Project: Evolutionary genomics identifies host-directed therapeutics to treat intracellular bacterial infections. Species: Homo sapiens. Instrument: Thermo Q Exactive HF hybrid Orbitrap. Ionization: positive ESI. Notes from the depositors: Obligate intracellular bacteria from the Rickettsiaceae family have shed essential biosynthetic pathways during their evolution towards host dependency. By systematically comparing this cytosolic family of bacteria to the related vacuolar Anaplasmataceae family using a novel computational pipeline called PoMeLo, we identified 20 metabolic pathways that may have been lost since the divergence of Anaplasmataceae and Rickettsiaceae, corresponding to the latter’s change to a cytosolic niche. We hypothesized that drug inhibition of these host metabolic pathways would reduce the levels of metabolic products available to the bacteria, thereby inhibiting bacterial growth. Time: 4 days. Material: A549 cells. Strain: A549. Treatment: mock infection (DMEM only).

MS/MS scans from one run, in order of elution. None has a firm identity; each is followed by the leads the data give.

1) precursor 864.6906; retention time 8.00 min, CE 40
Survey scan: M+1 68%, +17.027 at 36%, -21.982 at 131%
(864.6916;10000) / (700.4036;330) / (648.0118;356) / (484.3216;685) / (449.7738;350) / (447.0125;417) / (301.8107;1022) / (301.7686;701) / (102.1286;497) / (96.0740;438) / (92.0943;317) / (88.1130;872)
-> Composition C49H95NNaO9+; not identified further. Another ion of the same compound would help confirm this.

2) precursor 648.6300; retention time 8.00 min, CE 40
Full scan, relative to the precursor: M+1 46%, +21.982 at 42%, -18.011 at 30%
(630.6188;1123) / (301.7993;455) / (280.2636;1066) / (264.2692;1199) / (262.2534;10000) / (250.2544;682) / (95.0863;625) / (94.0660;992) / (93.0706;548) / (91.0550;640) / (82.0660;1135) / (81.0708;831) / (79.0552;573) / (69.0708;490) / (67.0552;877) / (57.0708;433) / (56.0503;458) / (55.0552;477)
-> Composition C42H82NO3+; not identified further.

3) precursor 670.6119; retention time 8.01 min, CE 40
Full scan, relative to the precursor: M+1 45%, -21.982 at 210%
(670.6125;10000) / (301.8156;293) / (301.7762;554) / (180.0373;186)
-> Composition C42H81NNaO3+; not identified further. Another ion of the same compound would help confirm this.

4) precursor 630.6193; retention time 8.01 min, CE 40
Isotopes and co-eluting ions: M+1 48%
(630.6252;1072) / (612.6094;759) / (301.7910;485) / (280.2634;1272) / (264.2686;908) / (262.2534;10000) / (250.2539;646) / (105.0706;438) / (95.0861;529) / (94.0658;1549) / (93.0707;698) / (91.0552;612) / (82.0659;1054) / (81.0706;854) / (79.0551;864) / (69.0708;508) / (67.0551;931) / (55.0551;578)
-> Composition C42H80NO2+; not identified further.

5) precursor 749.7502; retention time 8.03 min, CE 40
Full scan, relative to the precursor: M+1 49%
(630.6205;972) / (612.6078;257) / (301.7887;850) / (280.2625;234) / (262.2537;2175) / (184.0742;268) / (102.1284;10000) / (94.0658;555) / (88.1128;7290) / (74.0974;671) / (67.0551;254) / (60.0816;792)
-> Tentative formulas, best first: C48H97N2O3+, score 0.40. Low-mass fragments fit 102.1284 C6H16N+, 94.0658 C6H8N+, 88.1128 C5H14N+, 74.0974 C4H12N+, 60.0816 C3H10N+.

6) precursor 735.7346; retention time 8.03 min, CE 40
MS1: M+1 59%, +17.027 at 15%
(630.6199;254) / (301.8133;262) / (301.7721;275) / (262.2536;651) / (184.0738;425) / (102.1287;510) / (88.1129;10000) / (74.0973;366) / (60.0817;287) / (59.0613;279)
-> Tentative formulas, best first: C47H95N2O3+, score 0.53. Top candidate: [M+H]+ of C47H94N2O3. Assuming C47H95N2O3+: fragment formulas: 102.1287 C6H16N+, 88.1129 C5H14N+.

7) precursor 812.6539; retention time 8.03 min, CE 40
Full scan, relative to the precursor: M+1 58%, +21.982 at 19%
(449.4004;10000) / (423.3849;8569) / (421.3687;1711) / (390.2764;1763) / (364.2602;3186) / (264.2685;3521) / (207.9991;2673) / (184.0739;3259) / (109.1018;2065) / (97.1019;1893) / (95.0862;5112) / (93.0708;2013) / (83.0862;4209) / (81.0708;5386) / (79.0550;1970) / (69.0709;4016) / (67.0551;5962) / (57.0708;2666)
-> Ion formula probably C47H91NO7P+.
Peak formulas, by exact mass: 423.3849 C27H51O3+; 184.0739 C5H15NO4P+; 109.1018 C8H13+; 97.1019 C7H13+; 95.0862 C7H11+; 93.0708 C7H9+; 83.0862 C6H11+; 81.0708 C6H9+; 79.0550 C6H7+; 69.0709 C5H9+; 67.0551 C5H7+; 57.0708 C4H9+

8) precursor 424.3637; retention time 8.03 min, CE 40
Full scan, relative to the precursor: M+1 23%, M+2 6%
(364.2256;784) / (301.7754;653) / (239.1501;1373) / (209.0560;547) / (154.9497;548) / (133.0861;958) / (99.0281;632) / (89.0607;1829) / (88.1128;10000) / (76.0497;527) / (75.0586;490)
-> Ion formula probably C22H50NO6+. Class: Organooxygen compounds.
Peak formulas, by exact mass: 239.1501 C10H23O6+ loss of C12H27N
